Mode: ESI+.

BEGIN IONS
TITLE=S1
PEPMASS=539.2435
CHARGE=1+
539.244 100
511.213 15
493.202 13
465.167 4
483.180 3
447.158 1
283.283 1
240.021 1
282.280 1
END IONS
Mass differences fit C2H4 to 511.213, C2H6O to 493.202. Tentative formulas, best first: C34H35O6+ (69% of fragment height). Elutes at 698 s.

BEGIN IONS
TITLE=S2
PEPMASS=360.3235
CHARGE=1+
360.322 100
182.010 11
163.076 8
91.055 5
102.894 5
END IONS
Composition C22H43NNaO+; not identified further. Another ion of the same compound would help confirm this. Elutes at 748 s.

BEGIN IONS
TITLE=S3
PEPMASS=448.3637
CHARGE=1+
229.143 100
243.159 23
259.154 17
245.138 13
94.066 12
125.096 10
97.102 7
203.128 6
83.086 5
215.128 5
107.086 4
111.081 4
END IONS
Tentative formulas, best first: C24H50NO6+ (86% of fragment height). The first would be C24H46O6 as [M+NH4]+. Assuming C24H50NO6+: main product ions: 245.138 C12H21O5+, 243.159 C13H23O4+, 229.143 C12H21O4+, 215.128 C11H19O4+, 203.128 C10H19O4+, 125.096 C8H13O+, 111.081 C7H11O+, 107.086 C8H11+, 97.102 C7H13+, 83.086 C6H11+. Elutes at 682 s.

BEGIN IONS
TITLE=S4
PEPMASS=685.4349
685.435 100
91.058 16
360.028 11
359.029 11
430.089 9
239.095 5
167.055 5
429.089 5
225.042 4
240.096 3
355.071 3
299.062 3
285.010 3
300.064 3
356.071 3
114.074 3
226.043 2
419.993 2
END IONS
Composition C42H63NaO4P+; not identified further. Another ion of the same compound would help confirm this. Elutes at 714 s.

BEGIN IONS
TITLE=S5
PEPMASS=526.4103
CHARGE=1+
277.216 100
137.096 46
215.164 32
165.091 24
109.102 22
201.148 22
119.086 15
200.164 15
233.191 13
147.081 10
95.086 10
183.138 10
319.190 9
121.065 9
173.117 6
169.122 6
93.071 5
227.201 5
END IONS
Ion formula probably C30H56NO6+. Estimated probability 0.66. Elutes at 694 s.
Peak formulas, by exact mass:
  93.071 C7H9+
  95.086 C7H11+
  109.102 C8H13+
  119.086 C9H11+
  121.065 C8H9O+
  137.096 C9H13O+
  147.081 C10H11O+
  165.091 C10H13O2+
  169.122 C10H17O2+
  173.117 C9H17O3+
  183.138 C11H19O2+
  200.164 C11H22NO2+
  201.148 C11H21O3+
  215.164 C12H23O3+
  227.201 C14H27O2+
  233.191 C16H25O+
  277.216 C18H29O2+

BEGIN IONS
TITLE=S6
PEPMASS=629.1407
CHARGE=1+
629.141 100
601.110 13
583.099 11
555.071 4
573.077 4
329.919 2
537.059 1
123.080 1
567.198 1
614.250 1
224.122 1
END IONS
Mass differences fit C2H4 to 601.110, C2H6O to 583.099. Fragments with one fitting formula: 123.080 C8H11O+. Elutes at 725 s.

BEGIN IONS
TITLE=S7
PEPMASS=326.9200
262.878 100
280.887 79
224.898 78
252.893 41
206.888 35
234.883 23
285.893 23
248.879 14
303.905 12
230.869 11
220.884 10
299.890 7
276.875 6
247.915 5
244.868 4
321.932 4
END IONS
Likely inorganic or metal-containing ion. Estimated probability 0.80. Elutes at 792 s.

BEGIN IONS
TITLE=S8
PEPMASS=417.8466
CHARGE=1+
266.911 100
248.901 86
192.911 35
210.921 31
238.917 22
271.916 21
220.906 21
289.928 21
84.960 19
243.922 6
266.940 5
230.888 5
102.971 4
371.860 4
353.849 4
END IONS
Likely inorganic or metal-containing ion. Estimated probability 0.80. Elutes at 790 s.

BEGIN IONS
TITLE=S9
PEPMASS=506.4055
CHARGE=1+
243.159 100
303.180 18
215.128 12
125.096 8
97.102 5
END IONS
Tentative formulas, best first: C27H56NO7+ (81% of fragment height). The first would be C27H52O7 as [M+NH4]+. Assuming C27H56NO7+: fragments: 243.159 C13H23O4+, 215.128 C11H19O4+, 125.096 C8H13O+, 97.102 C7H13+. Elutes at 688 s.

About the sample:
Instrument: Q Exactive
Study design: Marine dissolved organic matter from surface seawater at a pier was analysed by two-dimensional LC-MS/MS. Fractions from the first-dimension separation and pooled samples were measured, with blanks for background.
Method: acidic mobile phase
Run type: blank
Project: 2D-DOM I
Repository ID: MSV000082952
